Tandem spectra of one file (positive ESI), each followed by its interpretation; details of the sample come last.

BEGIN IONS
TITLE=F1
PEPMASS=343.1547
163.076 100 C10H11O2+ loss of C10H12O3
105.034 30 C7H5O+
164.080 15
301.136 6
158.943 6
171.049 5
211.131 5
167.016 4
156.076 4
203.102 4
163.027 4
231.096 4
177.053 3
281.137 3
118.847 3
130.051 3
299.100 3
315.077 3
106.034 3
196.997 3
318.889 3
162.964 3
END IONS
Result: [M+H]+ of C20H22O5; a weak lead is Di(propylene glycol) dibenzoate, CC(COCC(C)OC(=O)c1ccccc1)OC(=O)c1ccccc1 or something close to it. A better scan would help confirm this. It comes off at 0.8 min.
Structure candidates for C20H22O5 [M+H]+, most likely first: Di(propylene glycol) dibenzoate, CC(COCC(C)OC(=O)c1ccccc1)OC(=O)c1ccccc1 39%; 2-(2-benzoyloxypropoxy)propyl benzoate, CC(COC(=O)c1ccccc1)OCC(C)OC(=O)c1ccccc1 8%; 3-(3-benzoyloxypropoxy)propyl benzoate, O=C(OCCCOCCCOC(=O)c1ccccc1)c1ccccc1 6%; other 47%

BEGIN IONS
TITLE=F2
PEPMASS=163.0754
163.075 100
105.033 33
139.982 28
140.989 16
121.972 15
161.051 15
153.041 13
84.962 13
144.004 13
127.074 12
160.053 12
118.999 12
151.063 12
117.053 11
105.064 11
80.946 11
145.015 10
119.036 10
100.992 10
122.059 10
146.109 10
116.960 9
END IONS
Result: Best ion formula, uncertain: C10H11O2+. May be an in-source fragment. Some main peaks are unassigned, so the spectrum may be mixed. It comes off at 0.9 min.

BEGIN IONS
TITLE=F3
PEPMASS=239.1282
163.075 100 C10H11O2+ loss of C3H8O2
105.034 29 C7H5O+ loss of C6H14O3
164.081 23
239.128 16 C13H19O4+ precursor
109.102 14 C8H13+ loss of C5H6O4
117.093 14
164.108 10
85.103 10
139.051 9
197.014 9
137.089 9
165.081 9
162.809 8
208.126 8
154.049 8
207.066 8
211.090 8
227.115 8
92.055 8
95.087 8 C7H11+ loss of C6H8O4
89.060 7 C4H9O2+ loss of C9H10O2
137.045 7
END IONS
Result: Ion C13H19O4+, likely [M+H]+ of C13H18O4; structure open. It comes off at 0.9 min.
Structure candidates for C13H18O4 [M+H]+, most likely first: 1-(2-hydroxypropoxy)propan-2-yl benzoate, CC(O)COCC(C)OC(=O)c1ccccc1 38%; 1-(1-hydroxypropan-2-yloxy)propan-2-yl benzoate, CC(CO)OCC(C)OC(=O)c1ccccc1 8%; other 54%

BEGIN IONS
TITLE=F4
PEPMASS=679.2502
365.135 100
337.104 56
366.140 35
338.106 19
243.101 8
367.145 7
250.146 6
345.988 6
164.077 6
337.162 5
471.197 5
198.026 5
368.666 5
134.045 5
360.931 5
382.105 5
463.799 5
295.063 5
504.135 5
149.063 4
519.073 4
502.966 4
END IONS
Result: Not annotated. It comes off at 0.9 min.

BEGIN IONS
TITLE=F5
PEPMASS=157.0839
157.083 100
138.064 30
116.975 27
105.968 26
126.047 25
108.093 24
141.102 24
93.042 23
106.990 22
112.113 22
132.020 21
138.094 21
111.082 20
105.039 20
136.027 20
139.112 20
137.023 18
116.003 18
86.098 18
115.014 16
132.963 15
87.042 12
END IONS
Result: Unassigned. It comes off at 0.9 min.

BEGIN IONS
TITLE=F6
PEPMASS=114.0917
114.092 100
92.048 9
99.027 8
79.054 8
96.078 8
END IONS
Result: Composition C6H12NO+; not identified further. It comes off at 0.9 min.

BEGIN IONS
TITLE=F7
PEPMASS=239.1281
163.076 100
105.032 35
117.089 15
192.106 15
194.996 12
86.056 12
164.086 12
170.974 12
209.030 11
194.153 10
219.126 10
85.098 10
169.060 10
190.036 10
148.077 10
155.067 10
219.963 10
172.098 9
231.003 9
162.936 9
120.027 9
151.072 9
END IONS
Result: Best ion formula, uncertain: C13H19O4+. Some main peaks are unassigned, so the spectrum may be mixed. It comes off at 1.0 min.

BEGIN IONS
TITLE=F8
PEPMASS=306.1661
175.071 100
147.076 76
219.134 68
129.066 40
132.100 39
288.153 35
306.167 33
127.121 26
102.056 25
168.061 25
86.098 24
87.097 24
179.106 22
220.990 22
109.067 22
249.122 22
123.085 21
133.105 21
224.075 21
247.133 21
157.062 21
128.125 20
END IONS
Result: Best ion formula, uncertain: C12H24N3O6+. It comes off at 1.0 min.

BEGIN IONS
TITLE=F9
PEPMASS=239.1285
163.077 100 C10H11O2+ loss of C3H8O2
105.032 14 C7H5O+ loss of C6H14O3
164.076 14
81.075 11
139.152 11
126.042 11
125.120 11
137.026 10
179.072 10 C10H11O3+ loss of C3H8O
118.094 10
152.061 9
125.093 9
239.125 9
207.134 8
217.042 8
155.972 8
117.088 8
152.967 7
162.933 6
133.093 6
153.061 6
195.074 6
END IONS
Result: Ion C13H19O4+, likely [M+H]+ of C13H18O4; structure open. It comes off at 1.0 min.
Structure candidates for C13H18O4 [M+H]+, most likely first: 1-(2-hydroxypropoxy)propan-2-yl benzoate, CC(O)COCC(C)OC(=O)c1ccccc1 20%; 1-(1-hydroxypropan-2-yloxy)propan-2-yl benzoate, CC(CO)OCC(C)OC(=O)c1ccccc1 4%; other 76%

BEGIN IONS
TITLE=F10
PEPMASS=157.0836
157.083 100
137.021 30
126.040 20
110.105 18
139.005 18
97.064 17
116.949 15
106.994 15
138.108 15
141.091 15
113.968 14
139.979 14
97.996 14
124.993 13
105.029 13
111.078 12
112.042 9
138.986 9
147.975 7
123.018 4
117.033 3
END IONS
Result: Neutral losses: CH5N to 126.040, CH2O2 to 111.078. It comes off at 1.0 min.

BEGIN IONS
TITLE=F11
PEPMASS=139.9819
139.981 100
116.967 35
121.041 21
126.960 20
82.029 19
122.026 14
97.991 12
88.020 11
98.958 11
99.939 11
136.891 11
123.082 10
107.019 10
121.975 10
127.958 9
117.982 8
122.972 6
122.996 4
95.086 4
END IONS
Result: No annotation. It comes off at 1.0 min.

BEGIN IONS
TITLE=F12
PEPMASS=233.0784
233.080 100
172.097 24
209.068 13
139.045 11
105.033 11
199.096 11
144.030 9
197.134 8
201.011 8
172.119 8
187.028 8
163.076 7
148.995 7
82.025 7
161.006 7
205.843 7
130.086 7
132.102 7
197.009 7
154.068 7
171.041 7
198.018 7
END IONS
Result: Best ion formula, uncertain: C11H14NaO4+. This ion alone may not settle the call. It comes off at 1.0 min.

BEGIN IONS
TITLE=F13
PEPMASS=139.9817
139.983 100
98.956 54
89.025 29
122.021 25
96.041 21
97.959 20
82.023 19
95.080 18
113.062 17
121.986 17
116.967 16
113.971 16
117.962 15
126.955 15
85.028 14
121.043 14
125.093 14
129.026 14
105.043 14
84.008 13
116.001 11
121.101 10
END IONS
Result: Reads as inorganic or metal-containing ion. A better scan would help confirm this. It comes off at 1.1 min.

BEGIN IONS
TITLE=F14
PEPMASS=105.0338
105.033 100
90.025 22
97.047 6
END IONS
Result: Best ion formula, uncertain: C7H5O+. A better scan would help confirm this. It comes off at 1.1 min.

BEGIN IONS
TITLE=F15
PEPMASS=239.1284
163.075 100 C10H11O2+ loss of C3H8O2
105.035 34 C7H5O+ loss of C6H14O3
117.090 22 C6H13O2+ loss of C7H6O2
154.073 17
113.132 17
164.078 14
215.034 14
221.124 13
133.088 12
105.960 12
105.054 11 C4H9O3+ loss of C9H10O
101.079 11
222.130 11
196.025 10
223.123 10
89.064 10
239.129 10 C13H19O4+ precursor
106.034 10
207.060 9
209.050 9
220.058 9
177.111 8
END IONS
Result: Ion C13H19O4+, likely [M+H]+ of C13H18O4; structure open. It comes off at 1.1 min.
Structure candidates for C13H18O4 [M+H]+, most likely first: 1-(2-hydroxypropoxy)propan-2-yl benzoate, CC(O)COCC(C)OC(=O)c1ccccc1 38%; 1-(1-hydroxypropan-2-yloxy)propan-2-yl benzoate, CC(CO)OCC(C)OC(=O)c1ccccc1 9%; other 53%

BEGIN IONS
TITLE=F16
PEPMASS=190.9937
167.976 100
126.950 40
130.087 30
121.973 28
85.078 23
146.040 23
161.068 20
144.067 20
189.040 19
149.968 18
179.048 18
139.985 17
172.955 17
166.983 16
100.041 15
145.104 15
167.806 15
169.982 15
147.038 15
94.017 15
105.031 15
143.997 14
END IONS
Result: Unassigned. It comes off at 1.1 min.

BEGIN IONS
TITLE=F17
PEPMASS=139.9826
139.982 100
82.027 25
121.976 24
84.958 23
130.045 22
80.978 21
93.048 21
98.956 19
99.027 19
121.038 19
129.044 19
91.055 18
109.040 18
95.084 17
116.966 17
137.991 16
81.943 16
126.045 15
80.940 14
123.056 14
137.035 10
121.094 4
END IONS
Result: Reads as inorganic or metal-containing ion. A better scan would help confirm this. It comes off at 1.1 min.

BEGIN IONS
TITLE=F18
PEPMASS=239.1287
163.076 100 C10H11O2+ loss of C3H8O2
105.034 48 C7H5O+ loss of C6H14O3
117.091 21 C6H13O2+ loss of C7H6O2
164.082 16
194.048 13
76.041 10
210.104 9
82.026 9
215.052 9
216.988 9
83.085 9 C6H11+ loss of C7H8O4
181.076 9
154.073 9
223.005 9
197.042 8
224.927 8
130.980 8
106.039 8
157.086 8 C8H13O3+ loss of C5H6O
198.079 8
162.006 8
193.110 8
END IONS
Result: Ion C13H19O4+, likely [M+H]+ of C13H18O4; structure open. It comes off at 1.2 min.
Structure candidates for C13H18O4 [M+H]+, most likely first: 1-(2-hydroxypropoxy)propan-2-yl benzoate, CC(O)COCC(C)OC(=O)c1ccccc1 30%; 1-(1-hydroxypropan-2-yloxy)propan-2-yl benzoate, CC(CO)OCC(C)OC(=O)c1ccccc1 7%; other 63%

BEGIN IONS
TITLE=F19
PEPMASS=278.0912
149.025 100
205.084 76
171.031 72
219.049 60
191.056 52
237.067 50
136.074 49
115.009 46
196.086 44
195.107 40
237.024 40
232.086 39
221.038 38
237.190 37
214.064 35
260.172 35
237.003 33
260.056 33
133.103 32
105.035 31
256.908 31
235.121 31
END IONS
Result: Neutral losses: CH2O2 to 232.086. Candidate ion formulas, none certain: C16H12N3O2+ (score 0.09, explains 49%). It comes off at 1.2 min.

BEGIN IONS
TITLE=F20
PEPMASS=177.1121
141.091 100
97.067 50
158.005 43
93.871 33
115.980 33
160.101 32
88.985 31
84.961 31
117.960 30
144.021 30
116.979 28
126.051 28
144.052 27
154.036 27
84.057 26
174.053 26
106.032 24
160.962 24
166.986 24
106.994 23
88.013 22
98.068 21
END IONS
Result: Best ion formula, uncertain: C8H17O4+. Some main peaks are unassigned, so the spectrum may be mixed. It comes off at 1.2 min.

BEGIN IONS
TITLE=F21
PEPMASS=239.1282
163.076 100 C10H11O2+ loss of C3H8O2
105.033 31 C7H5O+ loss of C6H14O3
164.079 19
133.086 14 C6H13O3+ loss of C7H6O
239.129 13 C13H19O4+ precursor
117.094 12
177.063 9
195.068 9
159.071 9
135.104 8
140.033 8
176.960 8
179.033 8
180.017 8
123.115 7
162.969 7
156.006 7
193.132 7
207.074 7
197.967 7
209.110 7
216.038 7
END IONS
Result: Best ion formula, uncertain: C13H19O4+. It comes off at 1.2 min.

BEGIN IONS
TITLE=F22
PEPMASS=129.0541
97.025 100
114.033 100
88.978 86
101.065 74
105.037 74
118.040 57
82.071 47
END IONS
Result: Best ion formula, uncertain: C6H9O3+. A better scan would help confirm this. Some main peaks are unassigned, so the spectrum may be mixed. It comes off at 1.2 min.

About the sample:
Organism: Homo sapiens
Instrument: maXis (Bruker Daltonics maXis series)
Preparation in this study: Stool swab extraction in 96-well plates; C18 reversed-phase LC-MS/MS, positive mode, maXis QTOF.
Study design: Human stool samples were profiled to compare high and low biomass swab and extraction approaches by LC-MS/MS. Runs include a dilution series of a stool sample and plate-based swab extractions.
This injection: material: human stool
Data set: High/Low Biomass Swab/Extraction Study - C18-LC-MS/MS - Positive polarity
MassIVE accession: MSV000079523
